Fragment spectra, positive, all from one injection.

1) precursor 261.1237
70.0658 ... 25 [C4H8N+]
86.0606 ... 8 [C4H8NO+]
91.0547 ... 5 [C7H7+]
98.0605 ... 7 [C5H8NO+]
103.0546 ... 2
107.0495 ... 9 [C7H7O+]
113.0712 ... 2
114.0553 ... 11 [C5H8NO2+]
119.0494 ... 1
120.0810 ... 100 [C8H10N+]
130.0656 ... 2
131.0493 ... 6 [C9H7O+]
136.0758 ... 27 [C8H10NO+]
142.0737 ... 2
147.0440 ... 1
148.0760 ... 2
154.0738 ... 2
155.0816 ... 5 [C7H11N2O2+]
160.1122 ... 11 [C11H14N+]
170.0693 ... 5
170.0961 ... 5 [C12H12N+ (loss of C2H5NO3)]
187.1230 ... 46 [C12H15N2+ (loss of C2H2O3)]
188.1071 ... 11 [C12H14NO+ (loss of C2H3NO2)]
197.1076 ... 1
215.1180 ... 57 [C13H15N2O+ (loss of CH2O2)]
216.1021 ... 3
233.1286 ... 3
243.1129 ... 20 [C14H15N2O2+ (loss of H2O)]
261.1236 ... 26 [C14H17N2O3+ precursor]
-> [M+H]+ of C14H16N2O3; probably cyclo(-L-Phe-D-6-Hyp), O=C1C(Cc2ccccc2)N=C(O)C2(O)CCCN12 or a near isomer. Class: Carboxylic acids and derivatives. tR 108 s.
Candidates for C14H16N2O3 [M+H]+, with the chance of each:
- cyclo(Phe-4-Hyp), O=C1C(Cc2ccccc2)N=C(O)C2CC(O)CN12: 0.30
- cyclo(-L-Phe-D-6-Hyp), O=C1C(Cc2ccccc2)N=C(O)C2(O)CCCN12: 0.22
- O=C1NC(Cc2ccccc2)C(=O)N2CCC(O)C12: 0.08
- 3S-hydroxylcyclo(S-Pro-S-Phe), O=C1NC(Cc2ccccc2)C(=O)N2C(O)CCC12: 0.06
- not listed: 0.34

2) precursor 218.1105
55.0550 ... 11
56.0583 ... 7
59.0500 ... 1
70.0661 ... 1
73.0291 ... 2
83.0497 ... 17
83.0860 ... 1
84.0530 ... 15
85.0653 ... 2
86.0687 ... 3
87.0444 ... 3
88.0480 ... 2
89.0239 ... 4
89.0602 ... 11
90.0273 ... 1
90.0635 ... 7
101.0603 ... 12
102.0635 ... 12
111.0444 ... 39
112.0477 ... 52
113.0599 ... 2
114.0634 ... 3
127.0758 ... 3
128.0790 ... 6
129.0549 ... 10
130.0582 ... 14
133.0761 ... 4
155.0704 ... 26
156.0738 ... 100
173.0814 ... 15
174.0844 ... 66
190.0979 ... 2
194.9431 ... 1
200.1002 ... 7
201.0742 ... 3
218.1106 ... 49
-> Ion formula C10H17O5+; adduct and structure open. What was isolated is the M+1 isotope of that ion. tR 109 s.

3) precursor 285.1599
70.0658 ... 4 [C4H8N+]
71.0691 ... 2
103.0547 ... 1
120.0811 ... 100 [C8H10N+]
121.0651 ... 42 [C8H9O+]
138.0915 ... 17 [C8H12NO+]
267.1134 ... 2
285.1608 ... 3 [C17H21N2O2+ precursor]
-> [M+H]+ of C17H20N2O2; best candidate, uncertain: 2-amino-N-[2-(4-hydroxyphenyl)ethyl]-3-phenylpropanamide, NC(Cc1ccccc1)C(=O)NCCc1ccc(O)cc1. tR 110 s.
Candidates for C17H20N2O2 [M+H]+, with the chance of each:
- 2-amino-N-[2-(4-hydroxyphenyl)ethyl]-3-phenylpropanamide, NC(Cc1ccccc1)C(=O)NCCc1ccc(O)cc1: 0.63
- not listed: 0.37

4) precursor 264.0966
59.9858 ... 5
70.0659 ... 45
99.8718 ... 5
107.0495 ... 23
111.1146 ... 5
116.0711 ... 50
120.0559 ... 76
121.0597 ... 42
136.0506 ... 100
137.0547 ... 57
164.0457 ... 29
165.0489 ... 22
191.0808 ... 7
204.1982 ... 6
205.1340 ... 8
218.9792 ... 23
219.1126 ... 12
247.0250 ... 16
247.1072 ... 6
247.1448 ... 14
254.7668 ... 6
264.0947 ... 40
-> Best ion formula, uncertain: C15H11N4O+. What was isolated is the M+1 isotope of that ion. tR 111 s.

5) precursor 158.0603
60.0818 ... 1
72.0813 ... 2
78.9978 ... 2
97.0082 ... 5
106.9924 ... 4
113.0598 ... 2
125.0028 ... 16
130.0654 ... 100 [C9H8N+ (loss of CO)]
158.0603 ... 18 [C10H8NO+ precursor]
-> [M+H-H2O]+ of C10H9NO2; best candidate, uncertain: Indole-3-acetic acid, O=C(O)Cc1c[nH]c2ccccc12. tR 111 s.
Candidates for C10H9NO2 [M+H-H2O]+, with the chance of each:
- Indole-3-acetic acid, O=C(O)Cc1c[nH]c2ccccc12: 0.59
- not listed: 0.41

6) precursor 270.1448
69.0703 ... 7 [C5H9+]
70.0656 ... 7 [C4H8N+]
86.0970 ... 100 [C5H12N+]
87.0559 ... 33 [C3H7N2O+]
88.0400 ... 10 [C3H6NO2+]
91.0545 ... 4 [C7H7+]
100.0396 ... 5 [C4H6NO2+]
105.0336 ... 9 [C7H5O+]
112.1119 ... 5 [C7H14N+]
118.0655 ... 8 [C8H8N+]
121.0649 ... 3
123.0681 ... 6
125.0712 ... 14 [C6H9N2O+]
128.1077 ... 4 [C7H14NO+]
130.0652 ... 8 [C9H8N+]
137.0842 ... 3
138.0552 ... 12 [C7H8NO2+]
150.0555 ... 11 [C8H8NO2+]
151.0625 ... 4
156.1021 ... 87 [C8H14NO2+]
158.0596 ... 3
164.0457 ... 3
183.1130 ... 7 [C9H15N2O2+ (loss of C3H5NO2)]
184.0975 ... 5 [C9H14NO3+ (loss of C3H6N2O)]
196.0875 ... 3
210.1026 ... 3
224.0818 ... 21
224.1076 ... 12
225.1013 ... 5
225.1236 ... 4 [C11H17N2O3+ (loss of CH3NO)]
226.0986 ... 4
240.1007 ... 4
242.0921 ... 13
242.1179 ... 49
252.1024 ... 21
253.1174 ... 22
-> Best ion formula, uncertain: C12H20N3O4+. tR 111 s.

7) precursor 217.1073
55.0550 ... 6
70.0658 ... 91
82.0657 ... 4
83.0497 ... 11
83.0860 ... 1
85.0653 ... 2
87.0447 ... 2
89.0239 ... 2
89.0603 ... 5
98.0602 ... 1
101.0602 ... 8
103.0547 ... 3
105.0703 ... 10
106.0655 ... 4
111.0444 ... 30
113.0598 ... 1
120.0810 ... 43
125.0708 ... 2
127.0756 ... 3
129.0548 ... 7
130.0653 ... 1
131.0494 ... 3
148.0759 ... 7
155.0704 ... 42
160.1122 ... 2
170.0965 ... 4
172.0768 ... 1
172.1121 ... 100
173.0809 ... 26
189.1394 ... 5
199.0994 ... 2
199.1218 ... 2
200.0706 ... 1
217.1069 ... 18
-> Small ions: 155.0704 C8H11O3+, 129.0548 C6H9O3+, 120.0810 C8H10N+, 111.0444 C6H7O2+, 101.0602 C5H9O2+, 89.0603 C4H9O2+, 83.0497 C5H7O+. Possible markers: 120.0810 (phenylalanine immonium). tR 113 s.

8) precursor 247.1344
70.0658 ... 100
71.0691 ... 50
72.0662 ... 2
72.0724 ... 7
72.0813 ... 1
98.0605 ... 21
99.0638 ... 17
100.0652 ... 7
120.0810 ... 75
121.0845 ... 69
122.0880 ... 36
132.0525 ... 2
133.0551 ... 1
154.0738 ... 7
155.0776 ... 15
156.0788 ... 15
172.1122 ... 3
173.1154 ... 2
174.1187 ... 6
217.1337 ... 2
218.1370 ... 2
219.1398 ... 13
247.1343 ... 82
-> Neutral losses: CO to 219.1398. Small ions: 98.0605 C5H8NO+, 70.0658 C4H8N+. Possible markers: 70.0658 (proline immonium). tR 114 s.

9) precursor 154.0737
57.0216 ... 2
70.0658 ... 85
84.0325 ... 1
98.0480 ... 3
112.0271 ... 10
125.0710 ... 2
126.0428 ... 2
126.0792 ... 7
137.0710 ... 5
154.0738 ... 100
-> Neutral losses: C3H6 to 112.0271. Small ions: 137.0710 C7H9N2O+. tR 116 s.

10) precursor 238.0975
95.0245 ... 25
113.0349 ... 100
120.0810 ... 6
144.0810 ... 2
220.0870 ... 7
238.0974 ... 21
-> Ion C14H12N3O+, likely [M+H]+ of C14H11N3O; structure open. Much of the strong signal is not assigned to this ion. tR 116 s.

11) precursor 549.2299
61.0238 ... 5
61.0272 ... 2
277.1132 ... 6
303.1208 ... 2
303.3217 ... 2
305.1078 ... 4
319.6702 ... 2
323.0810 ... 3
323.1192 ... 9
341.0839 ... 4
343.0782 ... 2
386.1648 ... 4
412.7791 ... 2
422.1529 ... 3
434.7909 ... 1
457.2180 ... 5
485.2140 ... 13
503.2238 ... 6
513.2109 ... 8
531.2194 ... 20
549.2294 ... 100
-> Neutral losses: H2O to 531.2194, CH2O2 + H2O to 485.2140. Formula candidates: C27H38ClN4O4S+ (73% of fragment height). tR 116 s.

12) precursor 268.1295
58.0657 ... 2
69.0705 ... 1
70.0658 ... 1
74.0971 ... 1
84.0815 ... 5 [C5H10N+]
85.0403 ... 5 [C3H5N2O+]
86.0606 ... 39 [C4H8NO+]
86.0969 ... 2
87.0445 ... 2
98.0605 ... 3
103.0506 ... 3
127.0868 ... 100 [C6H11N2O+]
136.0613 ... 1
155.0815 ... 17 [C7H11N2O2+]
171.1133 ... 2
173.0922 ... 65 [C7H13N2O3+ (loss of C5H5NO)]
183.0766 ... 10 [C8H11N2O3+ (loss of C4H7NO)]
183.0924 ... 6
196.0959 ... 2
222.1600 ... 2
223.0878 ... 1
250.0989 ... 1
251.1185 ... 1
-> Best ion formula, uncertain: C12H18N3O4+. tR 118 s.
Candidates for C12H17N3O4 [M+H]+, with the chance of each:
- CCCC1NC(=O)N(CC(=O)N2CCCC2=O)C1=O (in silico): 0.16
- not listed: 0.84

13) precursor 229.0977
55.0185 ... 4 [C3H3O+]
57.0707 ... 2
70.0660 ... 16 [C4H8N+]
72.0811 ... 3
84.0450 ... 76 [C4H6NO+]
86.0606 ... 3
86.0969 ... 6
88.0220 ... 2
94.0290 ... 6 [C5H4NO+]
100.0762 ... 2
118.0655 ... 20 [C8H8N+]
125.0714 ... 10 [C6H9N2O+]
130.0652 ... 7 [C9H8N+ (loss of C4H5NO2)]
135.0550 ... 2
144.0446 ... 11 [C9H6NO+ (loss of C4H7NO)]
145.0762 ... 3
153.1019 ... 3
156.0683 ... 4
156.0812 ... 7 [C11H10N+ (loss of C2H3NO2)]
169.0753 ... 4
170.0962 ... 6 [C12H12N+ (loss of CHNO2)]
173.0714 ... 4
181.0973 ... 100
183.0922 ... 6 [C12H11N2+ (loss of CH2O2)]
183.1154 ... 2
184.0757 ... 21 [C12H10NO+ (loss of CH3NO)]
185.1093 ... 2
186.0903 ... 4
187.0861 ... 6 [C11H11N2O+ (loss of C2H2O)]
201.0662 ... 2
201.1023 ... 7 [C12H13N2O+ (loss of CO)]
211.0866 ... 72 [C13H11N2O+ (loss of H2O)]
211.1227 ... 4
212.0709 ... 17 [C13H10NO2+ (loss of NH3)]
222.2224 ... 2
229.0976 ... 67 [C13H13N2O2+ precursor]
-> Best ion formula, uncertain: C13H13N2O2+. tR 119 s.

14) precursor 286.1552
69.0707 ... 15 [C5H9+]
70.0658 ... 73 [C4H8N+]
74.0970 ... 40 [C4H12N+]
86.0967 ... 22 [C5H12N+]
91.0544 ... 13 [C7H7+]
98.0603 ... 32 [C5H8NO+]
120.0809 ... 95 [C8H10N+]
171.0900 ... 11
172.0758 ... 100 [C11H10NO+]
173.8934 ... 12
199.0866 ... 11 [C12H11N2O+ (loss of C4H9NO)]
222.0727 ... 11
240.1123 ... 19
241.1331 ... 29
245.1290 ... 92 [C14H17N2O2+ (loss of C2H3N)]
268.1097 ... 21
-> Best ion formula, uncertain: C16H20N3O2+. tR 119 s.

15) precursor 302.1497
55.0549 ... 4
69.0705 ... 12 [C5H9+]
70.0656 ... 6 [C4H8N+]
72.0814 ... 58 [C4H10N+]
73.0400 ... 3
74.0970 ... 8 [C4H12N+]
84.0811 ... 3
97.0887 ... 4
106.0658 ... 4 [C7H8N+]
112.0763 ... 5 [C6H10NO+]
113.1078 ... 15 [C6H13N2+]
114.0425 ... 4
118.0862 ... 10 [C5H12NO2+]
120.0808 ... 4
121.0647 ... 4 [C8H9O+]
130.0652 ... 27 [C9H8N+]
132.0450 ... 6 [C8H6NO+]
134.0599 ... 14 [C8H8NO+]
139.0868 ... 4 [C7H11N2O+]
141.1024 ... 34 [C7H13N2O+]
146.0602 ... 32 [C9H8NO+]
152.0945 ... 4
157.0759 ... 65 [C10H9N2+]
157.0972 ... 65 [C7H13N2O2+]
158.0602 ... 42 [C10H8NO+]
159.0916 ... 6 [C10H11N2+]
169.0969 ... 26 [C8H13N2O2+]
175.0867 ... 70 [C10H11N2O+]
181.0969 ... 10 [C9H13N2O2+]
185.0712 ... 17 [C11H9N2O+]
211.1222 ... 6
229.1339 ... 35 [C14H17N2O+ (loss of C2H3NO2)]
256.1444 ... 51 [C15H18N3O+ (loss of CH2O2)]
274.1545 ... 10
284.1395 ... 100 [C16H18N3O2+ (loss of H2O)]
302.1536 ... 27 [C16H20N3O3+ precursor]
-> Tentatively CC(C)C1NC(=O)C2CC3(O)c4ccccc4NC3N2C1=O or a related isomer (C16H19N3O3, [M+H]+). tR 120 s.
Candidates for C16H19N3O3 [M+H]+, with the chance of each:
- CC(C)C1NC(=O)C2CC3(O)c4ccccc4NC3N2C1=O: 0.60
- not listed: 0.40

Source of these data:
Sample origin: Bacillus subtilis
Run details: treatment: sulfadimethoxine
Data set: ChemProp2-Xenobiotic Metabolism
MassIVE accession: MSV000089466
